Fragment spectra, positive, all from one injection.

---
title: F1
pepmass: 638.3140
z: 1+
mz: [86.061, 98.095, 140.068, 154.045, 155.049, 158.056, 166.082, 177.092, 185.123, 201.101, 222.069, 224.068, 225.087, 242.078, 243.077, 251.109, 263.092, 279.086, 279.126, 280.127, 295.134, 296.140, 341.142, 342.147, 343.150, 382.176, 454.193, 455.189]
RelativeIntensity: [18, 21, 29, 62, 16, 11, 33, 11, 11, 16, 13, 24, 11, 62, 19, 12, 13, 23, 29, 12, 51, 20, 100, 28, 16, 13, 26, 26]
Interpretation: By mass alone: 98.095 C6H12N+, 86.061 C4H8NO+. It comes off at 1.8 min.

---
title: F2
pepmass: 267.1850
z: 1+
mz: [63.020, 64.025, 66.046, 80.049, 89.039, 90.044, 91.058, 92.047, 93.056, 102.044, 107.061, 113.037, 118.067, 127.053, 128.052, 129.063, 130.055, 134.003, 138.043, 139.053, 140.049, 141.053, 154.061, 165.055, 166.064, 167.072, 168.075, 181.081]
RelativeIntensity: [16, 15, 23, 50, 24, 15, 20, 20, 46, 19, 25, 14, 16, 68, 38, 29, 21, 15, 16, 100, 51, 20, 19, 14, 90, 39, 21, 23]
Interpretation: Ion formula C18H23N2+; adduct and structure open. A better scan would help confirm this. Estimated probability 0.97. It comes off at 1.7 min.
Annotated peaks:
- 166.064 = C12H8N+
- 140.049 = C10H6N+
- 139.053 = C11H7+
- 127.053 = C10H7+
- 113.037 = C9H5+
- 107.061 = C6H7N2+
- 89.039 = C7H5+
- 80.049 = C5H6N+

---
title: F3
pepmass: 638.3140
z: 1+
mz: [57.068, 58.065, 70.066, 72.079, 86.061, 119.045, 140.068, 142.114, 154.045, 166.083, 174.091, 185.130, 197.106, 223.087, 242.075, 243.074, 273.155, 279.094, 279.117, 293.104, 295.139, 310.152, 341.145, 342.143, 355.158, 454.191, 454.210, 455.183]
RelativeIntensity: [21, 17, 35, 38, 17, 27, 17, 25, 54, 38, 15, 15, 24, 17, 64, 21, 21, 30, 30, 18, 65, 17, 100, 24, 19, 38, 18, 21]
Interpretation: By mass alone: 86.061 C4H8NO+, 72.079 C4H10N+, 70.066 C4H8N+, 58.065 C3H8N+, 57.068 C4H9+. Possible markers: 70.066 (proline immonium). It comes off at 1.8 min.

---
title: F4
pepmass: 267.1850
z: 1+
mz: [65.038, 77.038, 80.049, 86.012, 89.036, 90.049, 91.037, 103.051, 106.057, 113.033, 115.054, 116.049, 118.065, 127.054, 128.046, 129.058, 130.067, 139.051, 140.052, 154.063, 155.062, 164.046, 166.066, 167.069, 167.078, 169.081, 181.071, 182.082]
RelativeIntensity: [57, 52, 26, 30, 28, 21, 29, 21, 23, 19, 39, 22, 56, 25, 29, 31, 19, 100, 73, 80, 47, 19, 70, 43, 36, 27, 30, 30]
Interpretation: Likely calcium adduct ion: CaC14H29NO+. Estimated probability 0.55. It comes off at 1.7 min.

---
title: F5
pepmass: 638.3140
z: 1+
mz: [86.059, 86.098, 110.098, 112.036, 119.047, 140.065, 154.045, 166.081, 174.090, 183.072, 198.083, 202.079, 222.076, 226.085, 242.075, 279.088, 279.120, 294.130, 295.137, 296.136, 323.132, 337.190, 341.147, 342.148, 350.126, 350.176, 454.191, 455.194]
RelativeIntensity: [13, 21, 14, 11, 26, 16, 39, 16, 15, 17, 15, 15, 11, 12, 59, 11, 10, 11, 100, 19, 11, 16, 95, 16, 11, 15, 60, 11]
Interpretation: By mass alone: 86.098 C5H12N+, 86.059 C4H8NO+. Possible markers: 86.098 (leucine or isoleucine immonium). It comes off at 1.8 min.

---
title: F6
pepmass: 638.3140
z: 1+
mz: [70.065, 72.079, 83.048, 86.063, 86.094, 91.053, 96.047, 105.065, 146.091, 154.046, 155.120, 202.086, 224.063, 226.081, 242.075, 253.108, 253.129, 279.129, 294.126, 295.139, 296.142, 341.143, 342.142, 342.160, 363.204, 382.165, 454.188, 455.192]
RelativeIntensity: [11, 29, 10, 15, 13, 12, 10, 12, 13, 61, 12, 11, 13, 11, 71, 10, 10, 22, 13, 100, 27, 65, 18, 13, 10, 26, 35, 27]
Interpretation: By mass alone: 146.091 C5H12N3O2+, 70.065 C4H8N+. It comes off at 1.7 min.

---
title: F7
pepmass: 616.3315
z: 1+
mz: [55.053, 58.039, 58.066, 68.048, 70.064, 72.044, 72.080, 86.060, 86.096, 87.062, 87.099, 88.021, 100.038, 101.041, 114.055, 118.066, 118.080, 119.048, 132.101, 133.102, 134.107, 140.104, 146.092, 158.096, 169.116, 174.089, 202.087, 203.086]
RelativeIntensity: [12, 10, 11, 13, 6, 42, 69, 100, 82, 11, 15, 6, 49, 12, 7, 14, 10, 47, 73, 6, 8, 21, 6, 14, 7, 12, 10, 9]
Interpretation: By mass alone: 133.102 C10H13+, 114.055 C5H8NO2+, 86.096 C5H12N+, 86.060 C4H8NO+, 72.080 C4H10N+, 72.044 C3H6NO+, 70.064 C4H8N+, 58.066 C3H8N+, 55.053 C4H7+. Possible markers: 86.096 (leucine or isoleucine immonium). It comes off at 1.8 min.

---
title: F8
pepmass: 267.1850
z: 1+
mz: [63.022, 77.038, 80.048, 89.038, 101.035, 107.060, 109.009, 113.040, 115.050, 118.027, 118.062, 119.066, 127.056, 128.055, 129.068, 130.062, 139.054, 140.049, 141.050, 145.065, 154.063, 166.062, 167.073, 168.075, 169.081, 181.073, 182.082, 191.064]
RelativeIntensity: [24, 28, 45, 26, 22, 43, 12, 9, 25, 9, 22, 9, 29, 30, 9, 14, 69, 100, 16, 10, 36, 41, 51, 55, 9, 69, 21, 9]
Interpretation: Likely calcium adduct ion: CaC14H29NO+. Estimated probability 0.55. It comes off at 1.7 min.

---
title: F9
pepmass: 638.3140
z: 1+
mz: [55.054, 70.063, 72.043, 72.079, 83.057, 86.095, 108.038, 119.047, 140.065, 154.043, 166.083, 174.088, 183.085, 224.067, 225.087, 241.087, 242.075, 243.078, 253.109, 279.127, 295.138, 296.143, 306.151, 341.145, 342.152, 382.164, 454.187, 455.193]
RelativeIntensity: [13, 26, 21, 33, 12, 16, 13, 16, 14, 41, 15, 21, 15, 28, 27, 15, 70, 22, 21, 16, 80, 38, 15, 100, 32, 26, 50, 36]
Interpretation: By mass alone: 86.095 C5H12N+, 72.043 C3H6NO+, 70.063 C4H8N+, 55.054 C4H7+. Possible markers: 86.095 (leucine or isoleucine immonium), 70.063 (proline immonium). It comes off at 1.7 min.

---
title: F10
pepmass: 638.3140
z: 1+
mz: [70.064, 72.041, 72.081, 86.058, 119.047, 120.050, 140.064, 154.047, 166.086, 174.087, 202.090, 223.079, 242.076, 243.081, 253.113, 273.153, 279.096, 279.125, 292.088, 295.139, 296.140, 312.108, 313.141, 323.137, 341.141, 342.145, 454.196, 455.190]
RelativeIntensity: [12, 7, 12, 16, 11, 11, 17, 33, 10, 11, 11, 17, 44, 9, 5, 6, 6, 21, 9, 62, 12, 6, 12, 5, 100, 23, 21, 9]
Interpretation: By mass alone: 86.058 C4H8NO+, 72.081 C4H10N+, 70.064 C4H8N+. It comes off at 1.7 min.

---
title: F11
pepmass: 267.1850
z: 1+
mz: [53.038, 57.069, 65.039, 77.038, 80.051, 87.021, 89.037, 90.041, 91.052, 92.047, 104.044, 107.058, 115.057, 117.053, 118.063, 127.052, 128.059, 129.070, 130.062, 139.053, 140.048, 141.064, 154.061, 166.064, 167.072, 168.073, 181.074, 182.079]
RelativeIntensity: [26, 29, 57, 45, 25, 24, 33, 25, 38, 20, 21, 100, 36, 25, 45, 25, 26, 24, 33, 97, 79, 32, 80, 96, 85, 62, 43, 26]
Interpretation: Ion formula probably C18H23N2+. Much of the strong signal is not assigned to this ion. It comes off at 1.7 min.

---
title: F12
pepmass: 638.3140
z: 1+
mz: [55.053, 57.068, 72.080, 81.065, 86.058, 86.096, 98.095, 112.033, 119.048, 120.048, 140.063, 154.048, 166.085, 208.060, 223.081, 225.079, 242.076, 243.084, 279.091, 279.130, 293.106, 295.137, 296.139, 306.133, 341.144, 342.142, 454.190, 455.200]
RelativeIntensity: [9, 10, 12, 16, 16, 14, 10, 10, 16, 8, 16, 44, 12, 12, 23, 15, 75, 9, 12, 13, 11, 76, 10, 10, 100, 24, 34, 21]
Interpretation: Ranked ion formulas (unconfirmed): C32H48NO12+, score 0.15. By mass alone: 98.095 C6H12N+, 86.096 C5H12N+, 86.058 C4H8NO+, 72.080 C4H10N+, 57.068 C4H9+, 55.053 C4H7+. It comes off at 1.7 min.

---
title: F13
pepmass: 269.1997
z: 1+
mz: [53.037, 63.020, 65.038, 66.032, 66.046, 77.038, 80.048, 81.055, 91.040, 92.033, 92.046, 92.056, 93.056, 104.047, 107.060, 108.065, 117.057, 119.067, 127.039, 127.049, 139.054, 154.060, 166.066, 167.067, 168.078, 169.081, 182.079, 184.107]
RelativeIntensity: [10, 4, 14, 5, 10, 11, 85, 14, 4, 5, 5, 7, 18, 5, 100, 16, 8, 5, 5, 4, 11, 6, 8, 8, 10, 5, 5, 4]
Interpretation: Likely 6PPD, CC(C)CC(C)Nc1ccc(Nc2ccccc2)cc1 (C18H24N2, [M+H]+). Estimated probability 0.86. It comes off at 1.8 min.
Candidates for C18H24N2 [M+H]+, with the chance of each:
- 6PPD, CC(C)CC(C)Nc1ccc(Nc2ccccc2)cc1 (86%)
- 4-N-hexan-2-yl-1-N-phenylbenzene-1,4-diamine, CCCCC(C)Nc1ccc(Nc2ccccc2)cc1 (4%)
- something else (10%)
Annotated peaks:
- 139.054 = C11H7+
- 107.060 = C6H7N2+
- 80.048 = C5H6N+
- 77.038 = C6H5+ phenyl
- 65.038 = C5H5+
- 53.037 = C4H5+

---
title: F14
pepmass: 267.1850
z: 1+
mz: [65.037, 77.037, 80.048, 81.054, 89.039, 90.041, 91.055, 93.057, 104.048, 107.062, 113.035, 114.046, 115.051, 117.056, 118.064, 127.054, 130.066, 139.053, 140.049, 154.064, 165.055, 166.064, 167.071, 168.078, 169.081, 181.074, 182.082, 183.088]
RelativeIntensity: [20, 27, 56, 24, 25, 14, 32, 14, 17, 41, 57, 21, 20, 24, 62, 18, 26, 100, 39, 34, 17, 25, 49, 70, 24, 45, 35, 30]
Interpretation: Likely formula C18H22N2 ([M+H]+, ion C18H23N2+). A better scan would help confirm this. Estimated probability 0.73. It comes off at 1.8 min.
Annotated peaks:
- 181.074 = C12H9N2+ loss of C6H14
- 166.064 = C12H8N+
- 154.064 = C11H8N+
- 140.049 = C10H6N+
- 139.053 = C11H7+
- 130.066 = C9H8N+
- 127.054 = C10H7+
- 118.064 = C8H8N+
- 104.048 = C7H6N+
- 91.055 = C7H7+
- 89.039 = C7H5+
- 80.048 = C5H6N+
- 77.037 = C6H5+
- 65.037 = C5H5+

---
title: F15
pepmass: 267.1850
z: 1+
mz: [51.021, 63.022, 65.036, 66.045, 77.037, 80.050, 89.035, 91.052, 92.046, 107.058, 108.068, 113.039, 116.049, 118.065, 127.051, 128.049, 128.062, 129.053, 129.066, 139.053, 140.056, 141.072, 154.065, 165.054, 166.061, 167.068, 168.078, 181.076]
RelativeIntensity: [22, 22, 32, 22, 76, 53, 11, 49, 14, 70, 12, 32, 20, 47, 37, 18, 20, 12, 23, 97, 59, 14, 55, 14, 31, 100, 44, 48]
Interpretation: Ion formula C18H23N2+; adduct and structure open. A better scan would help confirm this. Much of the strong signal is not assigned to this ion. It comes off at 1.8 min.

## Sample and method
Organism: Antarctic bacteria
Instrument: Agilent QTOF
Study: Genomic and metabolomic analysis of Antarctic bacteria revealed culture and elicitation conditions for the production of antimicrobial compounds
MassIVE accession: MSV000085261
